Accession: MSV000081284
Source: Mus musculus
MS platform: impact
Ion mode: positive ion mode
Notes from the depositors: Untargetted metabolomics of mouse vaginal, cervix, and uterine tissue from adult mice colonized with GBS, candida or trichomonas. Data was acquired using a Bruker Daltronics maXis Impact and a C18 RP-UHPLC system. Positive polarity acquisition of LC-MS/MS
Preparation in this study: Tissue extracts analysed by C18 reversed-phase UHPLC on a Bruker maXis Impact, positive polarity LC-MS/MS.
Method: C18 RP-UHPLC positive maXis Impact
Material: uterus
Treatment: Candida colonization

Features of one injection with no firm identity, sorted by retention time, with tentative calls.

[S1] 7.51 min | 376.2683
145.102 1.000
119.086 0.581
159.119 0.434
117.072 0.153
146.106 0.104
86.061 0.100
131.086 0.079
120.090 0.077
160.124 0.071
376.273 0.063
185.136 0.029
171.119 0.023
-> Small ions: 145.102 C11H13+, 131.086 C10H11+, 119.086 C9H11+, 86.061 C4H8NO+.

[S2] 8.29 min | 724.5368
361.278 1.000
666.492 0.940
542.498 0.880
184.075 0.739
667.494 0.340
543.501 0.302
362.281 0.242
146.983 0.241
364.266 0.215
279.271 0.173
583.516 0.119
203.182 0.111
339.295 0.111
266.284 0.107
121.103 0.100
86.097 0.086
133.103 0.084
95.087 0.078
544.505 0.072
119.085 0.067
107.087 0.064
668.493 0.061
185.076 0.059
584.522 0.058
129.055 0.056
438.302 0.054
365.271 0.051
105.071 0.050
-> Precursor loses C2H8NO4P to 583.516. Small ions: 133.103 C10H13+, 119.085 C9H11+, 105.071 C8H9+, 86.097 C5H12N+.

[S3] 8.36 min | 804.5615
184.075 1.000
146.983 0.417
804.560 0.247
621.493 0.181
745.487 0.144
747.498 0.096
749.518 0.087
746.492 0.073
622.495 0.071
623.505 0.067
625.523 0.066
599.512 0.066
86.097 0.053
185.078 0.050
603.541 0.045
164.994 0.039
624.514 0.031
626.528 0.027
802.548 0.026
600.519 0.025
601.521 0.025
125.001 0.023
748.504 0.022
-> Precursor loses C3H9N to 745.487. Small ions: 86.097 C5H12N+.

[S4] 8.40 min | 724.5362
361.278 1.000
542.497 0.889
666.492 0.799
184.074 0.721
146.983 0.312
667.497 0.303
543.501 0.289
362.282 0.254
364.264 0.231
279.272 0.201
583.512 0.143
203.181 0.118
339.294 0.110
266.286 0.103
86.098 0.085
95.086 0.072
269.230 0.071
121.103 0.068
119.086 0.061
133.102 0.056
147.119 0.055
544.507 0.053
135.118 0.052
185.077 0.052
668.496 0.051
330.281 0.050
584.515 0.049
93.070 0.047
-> Small ions: 135.118 C10H15+, 133.102 C10H13+, 119.086 C9H11+, 95.086 C7H11+, 86.098 C5H12N+.

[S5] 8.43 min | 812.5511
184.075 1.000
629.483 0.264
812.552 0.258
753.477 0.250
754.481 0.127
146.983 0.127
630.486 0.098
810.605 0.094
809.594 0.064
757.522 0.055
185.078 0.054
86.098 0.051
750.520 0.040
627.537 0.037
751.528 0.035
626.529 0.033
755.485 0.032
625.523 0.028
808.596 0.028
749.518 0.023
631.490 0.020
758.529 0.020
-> Precursor loses C3H9N to 753.477. Small ions: 86.098 C5H12N+.

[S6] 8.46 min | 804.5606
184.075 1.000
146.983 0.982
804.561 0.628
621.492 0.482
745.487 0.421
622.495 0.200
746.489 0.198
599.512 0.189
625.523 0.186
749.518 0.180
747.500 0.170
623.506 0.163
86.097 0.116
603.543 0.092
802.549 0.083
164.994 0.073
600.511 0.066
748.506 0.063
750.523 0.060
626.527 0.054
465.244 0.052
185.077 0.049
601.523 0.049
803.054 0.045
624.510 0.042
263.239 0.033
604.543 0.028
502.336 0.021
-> Likely the lipid PC 38:7 (C46H78NO8P, [M+H]+). A better scan would help confirm this. Confidence 0.82.
Peak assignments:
  86.097: C5H12N+
  745.487: C43H70O8P+
  747.500: C43H72O8P+
  749.518: C43H74O8P+
  804.561: C46H79NO8P+ (precursor)

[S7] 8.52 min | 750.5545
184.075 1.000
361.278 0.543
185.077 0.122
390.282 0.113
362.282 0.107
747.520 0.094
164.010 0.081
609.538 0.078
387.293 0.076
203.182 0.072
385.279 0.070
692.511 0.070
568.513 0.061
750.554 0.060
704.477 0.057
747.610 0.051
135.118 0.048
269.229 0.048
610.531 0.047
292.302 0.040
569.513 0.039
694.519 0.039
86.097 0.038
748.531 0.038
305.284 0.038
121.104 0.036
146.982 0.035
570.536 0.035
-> Best ion formula, uncertain: C42H77N3O6P+. Confidence 0.59.
Peak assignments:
  390.282: C27H36NO+
  568.513: C38H66NO2+
  692.511: C39H71N3O5P+
  750.554: C42H77N3O6P+ (precursor)

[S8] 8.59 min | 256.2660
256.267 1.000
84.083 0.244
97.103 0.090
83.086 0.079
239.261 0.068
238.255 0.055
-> Precursor loses H2O to 238.255.

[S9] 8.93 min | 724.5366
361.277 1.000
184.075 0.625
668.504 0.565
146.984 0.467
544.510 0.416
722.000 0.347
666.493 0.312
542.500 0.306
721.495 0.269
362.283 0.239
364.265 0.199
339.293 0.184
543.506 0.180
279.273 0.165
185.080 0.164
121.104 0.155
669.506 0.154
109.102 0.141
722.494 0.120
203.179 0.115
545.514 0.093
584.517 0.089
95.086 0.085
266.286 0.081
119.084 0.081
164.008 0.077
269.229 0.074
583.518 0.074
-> Small ions: 109.102 C8H13+, 95.086 C7H11+.

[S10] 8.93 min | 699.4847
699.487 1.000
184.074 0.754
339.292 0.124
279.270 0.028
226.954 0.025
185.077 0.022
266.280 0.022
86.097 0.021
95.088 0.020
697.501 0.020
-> Candidate ion formulas, none certain: C34H73N2O8P2+ (score 0.08, explains 81%).

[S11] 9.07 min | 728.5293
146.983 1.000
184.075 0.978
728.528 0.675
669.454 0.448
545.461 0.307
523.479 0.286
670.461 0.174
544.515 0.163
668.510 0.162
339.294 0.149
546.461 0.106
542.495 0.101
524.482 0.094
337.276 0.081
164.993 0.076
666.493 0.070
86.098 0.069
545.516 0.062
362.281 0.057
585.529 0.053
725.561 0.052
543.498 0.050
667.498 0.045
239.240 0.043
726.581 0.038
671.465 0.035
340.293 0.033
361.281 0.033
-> Composition C40H75NO8P+; not identified further. Confidence 0.91.
Peak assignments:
  86.098: C5H12N+
  339.294: C24H37N+•
  362.281: C19H41NO3P+
  523.479: C36H61NO+•
  542.495: C36H64NO2+
  546.461: C35H62O4+•
  585.529: C39H69O3+
  669.454: C37H66O8P+
  670.461: C37H67O8P+•
  728.528: C40H75NO8P+ (precursor)

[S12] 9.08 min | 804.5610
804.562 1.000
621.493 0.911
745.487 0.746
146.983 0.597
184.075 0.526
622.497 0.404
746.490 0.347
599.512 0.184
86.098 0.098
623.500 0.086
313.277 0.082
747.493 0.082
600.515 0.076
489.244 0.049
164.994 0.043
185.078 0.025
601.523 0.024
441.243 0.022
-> Precursor loses C3H9N to 745.487. Small ions: 86.098 C5H12N+.

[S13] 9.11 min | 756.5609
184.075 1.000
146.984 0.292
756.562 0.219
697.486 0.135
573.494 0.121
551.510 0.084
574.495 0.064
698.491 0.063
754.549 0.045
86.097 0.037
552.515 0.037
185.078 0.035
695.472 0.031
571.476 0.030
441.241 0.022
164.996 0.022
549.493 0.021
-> Likely formula C42H78NO8P ([M+H]+, ion C42H79NO8P+). Confidence 0.89.
Peak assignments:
  146.984: C4H4O4P+
  184.075: C12H10NO+
  574.495: C33H69NO4P+
  697.486: C39H70O8P+
  756.562: C42H79NO8P+ (precursor)

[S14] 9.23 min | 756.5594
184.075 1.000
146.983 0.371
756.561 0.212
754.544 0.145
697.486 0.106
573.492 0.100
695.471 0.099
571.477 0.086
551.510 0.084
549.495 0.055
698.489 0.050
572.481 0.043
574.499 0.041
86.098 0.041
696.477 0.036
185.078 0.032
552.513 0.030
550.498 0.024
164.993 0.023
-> Likely formula C42H78NO8P ([M+H]+, ion C42H79NO8P+). Confidence 0.87.
Peak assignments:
  146.983: C4H4O4P+
  184.075: C12H10NO+
  697.486: C39H70O8P+
  756.561: C42H79NO8P+ (precursor)

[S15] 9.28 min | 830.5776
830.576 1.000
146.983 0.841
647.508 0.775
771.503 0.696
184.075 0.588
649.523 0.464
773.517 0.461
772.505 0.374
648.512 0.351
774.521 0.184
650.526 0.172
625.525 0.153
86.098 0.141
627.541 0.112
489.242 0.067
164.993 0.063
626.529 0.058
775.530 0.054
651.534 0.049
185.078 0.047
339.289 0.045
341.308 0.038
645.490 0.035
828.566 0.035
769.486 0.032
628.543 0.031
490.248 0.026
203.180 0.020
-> Precursor loses C3H9N to 771.503. Small ions: 86.098 C5H12N+.

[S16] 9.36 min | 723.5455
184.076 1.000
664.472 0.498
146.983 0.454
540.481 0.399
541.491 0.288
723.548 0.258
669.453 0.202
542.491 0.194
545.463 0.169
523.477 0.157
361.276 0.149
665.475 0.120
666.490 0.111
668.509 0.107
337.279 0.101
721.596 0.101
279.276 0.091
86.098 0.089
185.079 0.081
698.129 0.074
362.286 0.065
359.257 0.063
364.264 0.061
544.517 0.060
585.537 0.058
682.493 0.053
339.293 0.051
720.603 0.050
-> Best ion formula, uncertain: C39H77N2NaO6P+. Confidence 0.81.
Peak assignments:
  86.098: C5H12N+
  146.983: C4H4O4P+
  184.076: C12H10NO+
  279.276: C16H36N2Na+
  362.286: C26H36N+
  364.264: C25H34NO+
  540.481: C36H62NO2+
  545.463: C32H62N2NaO3+
  664.472: C36H68NNaO6P+
  723.548: C39H77N2NaO6P+ (precursor)

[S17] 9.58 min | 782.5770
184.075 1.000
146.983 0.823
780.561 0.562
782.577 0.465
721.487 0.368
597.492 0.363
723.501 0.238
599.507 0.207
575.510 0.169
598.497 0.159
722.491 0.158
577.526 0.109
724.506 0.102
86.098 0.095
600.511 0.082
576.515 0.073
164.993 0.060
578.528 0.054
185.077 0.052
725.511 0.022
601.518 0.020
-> Best ion formula, uncertain: C44H81NO8P+. Confidence 0.70.
Peak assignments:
  86.098: C5H12N+
  184.075: C12H10NO+
  577.526: C40H67NO+•
  723.501: C41H72O8P+
  782.577: C44H81NO8P+ (precursor)

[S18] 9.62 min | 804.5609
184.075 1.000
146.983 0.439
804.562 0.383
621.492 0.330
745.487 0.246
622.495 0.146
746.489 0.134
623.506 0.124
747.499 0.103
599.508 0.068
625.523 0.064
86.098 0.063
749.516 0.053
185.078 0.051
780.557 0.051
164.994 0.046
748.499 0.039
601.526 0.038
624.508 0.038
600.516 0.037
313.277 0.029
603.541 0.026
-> Precursor loses C3H9N to 745.487. Small ions: 86.098 C5H12N+.

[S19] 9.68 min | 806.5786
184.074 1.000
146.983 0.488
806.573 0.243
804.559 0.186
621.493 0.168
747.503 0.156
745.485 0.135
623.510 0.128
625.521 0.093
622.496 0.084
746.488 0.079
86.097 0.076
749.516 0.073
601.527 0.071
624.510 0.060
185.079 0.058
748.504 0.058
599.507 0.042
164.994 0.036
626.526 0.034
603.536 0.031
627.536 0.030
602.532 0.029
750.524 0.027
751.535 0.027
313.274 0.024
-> Precursor loses C3H9N to 747.503. Small ions: 86.097 C5H12N+.
